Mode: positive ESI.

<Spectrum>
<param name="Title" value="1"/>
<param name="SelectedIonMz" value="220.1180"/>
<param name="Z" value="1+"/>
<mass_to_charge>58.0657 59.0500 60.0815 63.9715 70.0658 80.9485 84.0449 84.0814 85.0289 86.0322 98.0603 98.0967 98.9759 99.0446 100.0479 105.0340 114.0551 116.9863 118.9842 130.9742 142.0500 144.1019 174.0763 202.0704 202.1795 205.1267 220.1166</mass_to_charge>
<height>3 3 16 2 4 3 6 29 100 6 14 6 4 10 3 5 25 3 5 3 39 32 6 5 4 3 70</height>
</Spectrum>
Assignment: Low-mass fragments fit 144.1019 C7H14NO2+, 114.0551 C5H8NO2+, 99.0446 C5H7O2+, 98.0967 C6H12N+, 98.0603 C5H8NO+, 85.0289 C4H5O2+, 84.0814 C5H10N+, 84.0449 C4H6NO+, 60.0815 C3H10N+. Retention time: 1.6 min.

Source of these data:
Sample origin: Homo sapiens
MS platform: Q-Exactive MS
Study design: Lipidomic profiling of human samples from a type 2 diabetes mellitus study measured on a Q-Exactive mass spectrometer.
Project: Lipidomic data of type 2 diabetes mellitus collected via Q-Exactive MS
Tags: metabolomics
